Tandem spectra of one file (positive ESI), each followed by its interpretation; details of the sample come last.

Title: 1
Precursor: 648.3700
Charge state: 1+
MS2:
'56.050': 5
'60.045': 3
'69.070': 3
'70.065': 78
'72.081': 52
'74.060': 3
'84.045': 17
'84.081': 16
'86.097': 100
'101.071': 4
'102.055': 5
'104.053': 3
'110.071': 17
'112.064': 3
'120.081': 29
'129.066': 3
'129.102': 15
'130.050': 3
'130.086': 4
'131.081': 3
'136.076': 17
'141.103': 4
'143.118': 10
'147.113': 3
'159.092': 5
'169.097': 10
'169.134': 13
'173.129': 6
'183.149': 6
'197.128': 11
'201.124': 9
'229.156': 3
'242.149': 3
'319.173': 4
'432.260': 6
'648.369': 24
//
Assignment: Likely formula C29H51N7O8 ([M+Na]+, ion C29H51N7NaO8+). Class: Polypeptides. Another ion of the same compound would help confirm this. Confidence 0.86. It comes off at 3.2 min.
Annotated peaks: 648.369 = C29H51N7NaO8+ precursor | 201.124 = C9H17N2O3+ | 197.128 = C10H17N2O2+ | 183.149 = C10H19N2O+ | 173.129 = C8H17N2O2+ | 169.134 = C9H17N2O+ | 169.097 = C8H13N2O2+ | 159.092 = C10H11N2+ | 143.118 = C7H15N2O+ | 136.076 = C8H10NO+ | 120.081 = C8H10N+ | 110.071 = C5H8N3+ | 102.055 = C4H8NO2+ | 86.097 = C5H12N+ | 84.081 = C5H10N+ | 84.045 = C4H6NO+ | 72.081 = C4H10N+ | 70.065 = C4H8N+ | 56.050 = C3H6N+

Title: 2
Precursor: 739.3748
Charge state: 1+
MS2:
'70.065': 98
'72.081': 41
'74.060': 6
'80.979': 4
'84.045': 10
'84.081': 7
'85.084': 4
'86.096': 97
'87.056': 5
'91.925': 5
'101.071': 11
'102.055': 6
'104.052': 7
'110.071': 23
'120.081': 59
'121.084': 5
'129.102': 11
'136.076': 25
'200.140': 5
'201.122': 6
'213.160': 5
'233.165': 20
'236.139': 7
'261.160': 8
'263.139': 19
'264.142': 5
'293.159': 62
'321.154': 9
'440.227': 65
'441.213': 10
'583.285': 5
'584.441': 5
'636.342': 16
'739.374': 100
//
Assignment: Ion formula probably C34H52N8NaO9+. Another ion of the same compound would help confirm this. Confidence 0.73. It comes off at 3.2 min.
Annotated peaks: 739.374 = C34H52N8NaO9+ precursor | 263.139 = C14H19N2O3+ | 261.160 = C15H21N2O2+ | 236.139 = C12H18N3O2+ | 233.165 = C14H21N2O+ | 213.160 = C11H21N2O2+ | 200.140 = C12H19NNa+ | 136.076 = C8H10NO+ | 120.081 = C8H10N+ | 110.071 = C5H8N3+ | 102.055 = C4H8NO2+ | 101.071 = C4H9N2O+ | 87.056 = C3H7N2O+ | 86.096 = C5H12N+ | 84.081 = C5H10N+ | 84.045 = C4H6NO+ | 74.060 = C3H8NO+ | 72.081 = C4H10N+ | 70.065 = C4H8N+

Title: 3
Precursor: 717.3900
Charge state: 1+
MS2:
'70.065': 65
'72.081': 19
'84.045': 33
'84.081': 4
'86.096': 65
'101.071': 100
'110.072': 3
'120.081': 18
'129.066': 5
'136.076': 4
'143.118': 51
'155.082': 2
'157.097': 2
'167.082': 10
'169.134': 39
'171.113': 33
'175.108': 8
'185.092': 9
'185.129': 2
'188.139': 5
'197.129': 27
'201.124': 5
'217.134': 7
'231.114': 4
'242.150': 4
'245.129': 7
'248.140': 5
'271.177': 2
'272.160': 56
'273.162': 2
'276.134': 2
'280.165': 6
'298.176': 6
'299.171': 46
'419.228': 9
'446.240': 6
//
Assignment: Likely formula C34H52N8O9 ([M+H]+, ion C34H53N8O9+). Confidence 0.74. It comes off at 3.2 min.
Annotated peaks: 298.176 = C14H24N3O4+ | 280.165 = C14H22N3O3+ | 272.160 = C12H22N3O4+ | 248.140 = C13H18N3O2+ | 245.129 = C14H17N2O2+ | 242.150 = C11H20N3O3+ | 217.134 = C13H17N2O+ | 201.124 = C9H17N2O3+ | 197.129 = C10H17N2O2+ | 188.139 = C8H18N3O2+ | 185.092 = C8H13N2O3+ | 175.108 = C7H15N2O3+ | 171.113 = C8H15N2O2+ | 169.134 = C9H17N2O+ | 167.082 = C8H11N2O2+ | 143.118 = C7H15N2O+ | 136.076 = C8H10NO+ | 129.066 = C5H9N2O2+ | 120.081 = C8H10N+ | 101.071 = C4H9N2O+ | 86.096 = C5H12N+ | 84.081 = C5H10N+ | 84.045 = C4H6NO+ | 72.081 = C4H10N+ | 70.065 = C4H8N+

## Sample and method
Organism: Mus musculus
Acquired on: Q Exactive
Study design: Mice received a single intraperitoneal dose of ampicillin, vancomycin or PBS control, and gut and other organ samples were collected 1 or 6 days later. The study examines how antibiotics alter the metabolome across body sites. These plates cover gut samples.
Sample metadata: material: caecum; method: reverse phase C18, positive ESI, Q Exactive; extract: methanol-water (1:1)
Dataset: ABX 3D Mouse Plates 1-16
Keywords: 3DMouse
